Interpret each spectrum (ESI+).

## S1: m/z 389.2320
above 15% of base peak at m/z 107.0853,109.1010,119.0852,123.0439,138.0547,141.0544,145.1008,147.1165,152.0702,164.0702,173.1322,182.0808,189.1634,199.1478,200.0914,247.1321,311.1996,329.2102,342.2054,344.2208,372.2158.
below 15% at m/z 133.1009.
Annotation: Losses from the precursor: C2H4O2 to 329.2102. Likely formula C23H32O5 ([M+H]+, ion C23H33O5+). Confidence 0.81. tR 334 s.

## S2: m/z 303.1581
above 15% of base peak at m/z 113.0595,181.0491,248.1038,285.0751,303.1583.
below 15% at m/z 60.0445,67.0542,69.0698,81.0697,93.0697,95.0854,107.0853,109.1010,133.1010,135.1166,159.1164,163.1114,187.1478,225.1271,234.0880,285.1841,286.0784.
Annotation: Likely formula C18H22O4 ([M+H]+, ion C18H23O4+). Confidence 0.83. tR 334 s.
Candidates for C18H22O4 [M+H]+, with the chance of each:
- Solanapyrone A, COc1cc(C2C(C)C=CC3CCCCC32)oc(=O)c1C=O 0.15
- prosolanapyrone III, CC=CC=CCCCCC=Cc1cc(OC)c(C=O)c(=O)o1 0.10
- C=C1CCC(=C(C)C)CC1CC1=C(O)C(=O)C(OC)=CC1=O 0.04
- none of these 0.71

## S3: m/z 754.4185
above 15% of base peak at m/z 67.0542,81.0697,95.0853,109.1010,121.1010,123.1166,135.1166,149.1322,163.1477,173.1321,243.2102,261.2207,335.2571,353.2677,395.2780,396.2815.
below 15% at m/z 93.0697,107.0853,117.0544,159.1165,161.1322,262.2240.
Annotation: Small ions: 135.1166 C10H15+, 109.1010 C8H13+, 95.0853 C7H11+, 81.0697 C6H9+, 67.0542 C5H7+. Formula candidates: C35H64NO16+ (100% of fragment height). tR 331 s.

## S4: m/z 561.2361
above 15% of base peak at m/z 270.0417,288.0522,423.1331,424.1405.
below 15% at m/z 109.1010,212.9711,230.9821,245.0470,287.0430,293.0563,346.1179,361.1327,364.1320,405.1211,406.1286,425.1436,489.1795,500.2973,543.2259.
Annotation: Small ions: 109.1010 C8H13+. Formula candidates: C27H37N4O7S+ (97% of fragment height). tR 332 s.

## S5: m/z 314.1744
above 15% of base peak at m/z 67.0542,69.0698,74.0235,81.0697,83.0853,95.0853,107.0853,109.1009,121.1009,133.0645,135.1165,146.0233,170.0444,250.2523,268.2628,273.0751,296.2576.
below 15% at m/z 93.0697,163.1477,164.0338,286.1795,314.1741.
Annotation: Losses from the precursor: CO to 286.1795. Ion formula probably C19H24NO3+. Confidence 0.57. tR 333 s.

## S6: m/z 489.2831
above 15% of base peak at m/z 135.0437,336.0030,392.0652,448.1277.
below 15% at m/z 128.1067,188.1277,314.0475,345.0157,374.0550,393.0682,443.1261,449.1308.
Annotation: Ion formula probably C28H41O7+. A better scan would help confirm this. Much of the strong signal is not assigned to this ion. tR 336 s.

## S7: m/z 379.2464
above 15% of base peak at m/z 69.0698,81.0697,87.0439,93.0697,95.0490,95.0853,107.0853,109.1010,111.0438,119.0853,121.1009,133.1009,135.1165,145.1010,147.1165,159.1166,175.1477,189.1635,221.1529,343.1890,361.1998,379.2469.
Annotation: Likely formula C22H34O5 ([M+H]+, ion C22H35O5+). Class: Prenol lipids. Confidence 0.85. tR 331 s.

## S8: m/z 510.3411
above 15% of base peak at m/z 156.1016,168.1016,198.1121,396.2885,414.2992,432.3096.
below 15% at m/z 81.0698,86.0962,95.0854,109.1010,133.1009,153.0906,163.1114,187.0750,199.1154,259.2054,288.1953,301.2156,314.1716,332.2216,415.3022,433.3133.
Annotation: Likely formula C28H47NO7 ([M+H]+, ion C28H48NO7+). Confidence 0.85. tR 331 s.

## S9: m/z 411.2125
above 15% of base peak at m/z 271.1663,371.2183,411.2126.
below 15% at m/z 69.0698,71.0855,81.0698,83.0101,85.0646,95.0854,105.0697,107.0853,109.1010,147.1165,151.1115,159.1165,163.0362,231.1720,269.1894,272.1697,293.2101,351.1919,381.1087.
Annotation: Losses from the precursor: C2H4O2 to 351.1919. Likely formula C23H32O5 ([M+Na]+, ion C23H32NaO5+). Confidence 0.84. tR 333 s.

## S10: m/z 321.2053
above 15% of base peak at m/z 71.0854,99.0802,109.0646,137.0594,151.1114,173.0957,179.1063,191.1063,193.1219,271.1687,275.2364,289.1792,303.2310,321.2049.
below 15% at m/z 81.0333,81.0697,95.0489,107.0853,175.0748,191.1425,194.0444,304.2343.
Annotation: Losses from the precursor: CH4O to 289.1792. The ion is C19H29O4+. Confidence 1.00. tR 334 s.

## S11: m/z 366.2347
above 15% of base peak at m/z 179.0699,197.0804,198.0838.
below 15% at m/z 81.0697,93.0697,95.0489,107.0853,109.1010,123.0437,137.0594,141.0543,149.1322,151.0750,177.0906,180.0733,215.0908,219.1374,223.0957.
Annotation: Likely formula C21H32O5 ([M+H]+, ion C21H33O5+). What was isolated is the M+1 isotope of that ion. Confidence 0.86. tR 331 s.

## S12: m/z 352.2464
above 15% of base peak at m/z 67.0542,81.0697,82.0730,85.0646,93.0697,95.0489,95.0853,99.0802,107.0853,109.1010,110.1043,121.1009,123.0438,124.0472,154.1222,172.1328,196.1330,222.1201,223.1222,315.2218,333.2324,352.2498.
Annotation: Ion formula probably C18H35NNaO4+. Another ion of the same compound would help confirm this. Confidence 0.89. tR 332 s.

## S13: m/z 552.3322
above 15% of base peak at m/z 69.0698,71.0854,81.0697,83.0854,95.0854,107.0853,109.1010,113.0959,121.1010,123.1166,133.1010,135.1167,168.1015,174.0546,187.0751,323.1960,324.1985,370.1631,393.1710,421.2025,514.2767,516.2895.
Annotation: Small ions: 113.0959 C7H13O+, 95.0854 C7H11+, 83.0854 C6H11+, 71.0854 C5H11+, 69.0698 C5H9+. tR 332 s.

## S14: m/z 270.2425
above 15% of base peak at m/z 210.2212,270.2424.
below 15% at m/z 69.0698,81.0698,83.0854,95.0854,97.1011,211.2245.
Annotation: Losses from the precursor: C2H4O2 to 210.2212. Likely formula C16H31NO2 ([M+H]+, ion C16H32NO2+). Confidence 0.85. tR 335 s.

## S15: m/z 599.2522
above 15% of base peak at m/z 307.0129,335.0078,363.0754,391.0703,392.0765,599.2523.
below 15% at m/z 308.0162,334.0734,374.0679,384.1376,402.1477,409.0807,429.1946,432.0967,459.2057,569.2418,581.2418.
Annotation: Losses from the precursor: H2O to 581.2418. Formula candidates: C30H39N4O7S+ (97% of fragment height). tR 332 s.

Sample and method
Organism or sample type: Alternaria
MS platform: Q Exactive
Study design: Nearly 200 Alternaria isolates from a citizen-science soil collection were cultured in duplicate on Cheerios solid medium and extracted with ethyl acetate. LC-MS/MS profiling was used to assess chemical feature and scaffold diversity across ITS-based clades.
Extract: ethyl acetate
Time: 3 weeks
Method: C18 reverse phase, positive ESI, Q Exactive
Material: fungal culture extract
Title: Chemical and Genetic Fungal Diversity
Accession: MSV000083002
